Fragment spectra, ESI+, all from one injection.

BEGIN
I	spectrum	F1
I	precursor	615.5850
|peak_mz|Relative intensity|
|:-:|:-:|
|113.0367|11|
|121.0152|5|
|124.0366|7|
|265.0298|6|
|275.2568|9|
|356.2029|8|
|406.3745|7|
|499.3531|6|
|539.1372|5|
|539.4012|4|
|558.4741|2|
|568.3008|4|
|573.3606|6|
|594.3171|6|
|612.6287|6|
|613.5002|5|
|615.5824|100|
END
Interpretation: Ion formula C38H76N2NaO2+; adduct and structure open. Another ion of the same compound would help confirm this. RT = 574 s

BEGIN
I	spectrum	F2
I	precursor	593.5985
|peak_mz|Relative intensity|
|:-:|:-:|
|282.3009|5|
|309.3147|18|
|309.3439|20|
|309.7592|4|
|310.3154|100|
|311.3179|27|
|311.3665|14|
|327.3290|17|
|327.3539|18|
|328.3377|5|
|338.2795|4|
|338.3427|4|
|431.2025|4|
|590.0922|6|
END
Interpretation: Best ion formula, uncertain: C38H77N2O2+. A better scan would help confirm this. Some main peaks are unassigned, so the spectrum may be mixed. RT = 572 s

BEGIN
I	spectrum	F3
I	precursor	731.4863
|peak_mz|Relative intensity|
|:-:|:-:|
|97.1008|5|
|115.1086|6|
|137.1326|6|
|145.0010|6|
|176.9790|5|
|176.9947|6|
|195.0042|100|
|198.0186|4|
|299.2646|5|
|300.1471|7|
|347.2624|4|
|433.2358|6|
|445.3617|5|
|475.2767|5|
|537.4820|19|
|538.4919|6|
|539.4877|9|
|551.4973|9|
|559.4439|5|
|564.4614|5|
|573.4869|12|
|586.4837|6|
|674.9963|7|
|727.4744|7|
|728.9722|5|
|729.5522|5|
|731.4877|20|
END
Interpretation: Best ion formula, uncertain: C37H73NaO10P+. Confidence 0.57. RT = 616 s.
Assigned peaks: 731.4877: C37H73NaO10P+ precursor; 573.4869: C35H66NaO4+; 475.2767: C22H45NaO7P+; 445.3617: C27H50NaO3+; 145.0010: C3H7NaO3P+; 137.1326: C10H17+; 97.1008: C7H13+

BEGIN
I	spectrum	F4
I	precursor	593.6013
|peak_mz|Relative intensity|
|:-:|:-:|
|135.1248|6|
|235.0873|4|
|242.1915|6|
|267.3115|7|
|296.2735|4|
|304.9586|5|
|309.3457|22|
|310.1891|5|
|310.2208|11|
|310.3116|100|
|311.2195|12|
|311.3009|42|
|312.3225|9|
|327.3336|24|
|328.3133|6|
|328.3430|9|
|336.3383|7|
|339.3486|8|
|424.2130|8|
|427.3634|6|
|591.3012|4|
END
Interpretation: Best ion formula, uncertain: C38H77N2O2+. A better scan would help confirm this. Some main peaks are unassigned, so the spectrum may be mixed. RT = 568 s

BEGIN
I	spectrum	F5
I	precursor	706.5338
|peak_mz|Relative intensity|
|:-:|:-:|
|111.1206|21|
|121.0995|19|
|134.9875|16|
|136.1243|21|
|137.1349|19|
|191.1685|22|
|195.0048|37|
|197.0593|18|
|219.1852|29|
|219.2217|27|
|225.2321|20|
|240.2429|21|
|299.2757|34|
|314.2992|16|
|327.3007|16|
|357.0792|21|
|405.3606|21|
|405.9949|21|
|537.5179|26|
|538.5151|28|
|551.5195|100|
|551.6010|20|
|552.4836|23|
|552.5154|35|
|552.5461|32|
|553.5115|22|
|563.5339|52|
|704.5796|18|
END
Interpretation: Best ion formula, uncertain: C38H77NO8P+. The call may need more than this one scan. Confidence 0.51. RT = 587 s.
Assigned peaks: 197.0593: C13H9O2+; 195.0048: C5H8O6P+

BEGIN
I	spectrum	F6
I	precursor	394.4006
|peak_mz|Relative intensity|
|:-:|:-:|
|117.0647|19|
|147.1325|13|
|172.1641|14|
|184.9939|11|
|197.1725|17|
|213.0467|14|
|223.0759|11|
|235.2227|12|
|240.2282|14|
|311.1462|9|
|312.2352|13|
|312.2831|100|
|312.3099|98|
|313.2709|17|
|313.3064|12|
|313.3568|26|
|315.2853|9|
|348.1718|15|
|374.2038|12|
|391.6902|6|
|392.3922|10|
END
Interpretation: Best ion formula, uncertain: C26H52NO+. A better scan would help confirm this. Some main peaks are unassigned, so the spectrum may be mixed. RT = 560 s

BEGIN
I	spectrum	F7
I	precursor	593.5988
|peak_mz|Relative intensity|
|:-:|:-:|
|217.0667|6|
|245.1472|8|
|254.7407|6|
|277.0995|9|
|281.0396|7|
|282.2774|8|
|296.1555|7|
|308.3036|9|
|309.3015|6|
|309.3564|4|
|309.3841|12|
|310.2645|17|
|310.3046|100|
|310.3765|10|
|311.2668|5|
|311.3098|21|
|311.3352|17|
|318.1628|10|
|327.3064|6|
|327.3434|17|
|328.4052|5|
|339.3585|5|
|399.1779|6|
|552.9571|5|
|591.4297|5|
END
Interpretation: Likely formula C38H76N2O2 ([M+H]+, ion C38H77N2O2+). Some main peaks are unassigned, so the spectrum may be mixed. RT = 567 s

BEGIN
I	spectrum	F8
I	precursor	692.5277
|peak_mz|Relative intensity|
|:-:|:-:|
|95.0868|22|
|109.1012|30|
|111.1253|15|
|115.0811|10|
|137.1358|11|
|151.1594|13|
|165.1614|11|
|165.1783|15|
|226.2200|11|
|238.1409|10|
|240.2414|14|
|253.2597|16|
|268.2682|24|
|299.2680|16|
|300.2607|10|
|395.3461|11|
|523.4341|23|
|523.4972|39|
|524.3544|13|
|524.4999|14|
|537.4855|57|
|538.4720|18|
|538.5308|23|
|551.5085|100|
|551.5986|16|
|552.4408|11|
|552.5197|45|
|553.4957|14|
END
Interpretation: Best ion formula, uncertain: C37H75NO8P+. A better scan would help confirm this. RT = 566 s

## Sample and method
Instrument: maXis
Run details: method: reverse phase C18, ESI positive, maXis Q-TOF; run type: blank
Project: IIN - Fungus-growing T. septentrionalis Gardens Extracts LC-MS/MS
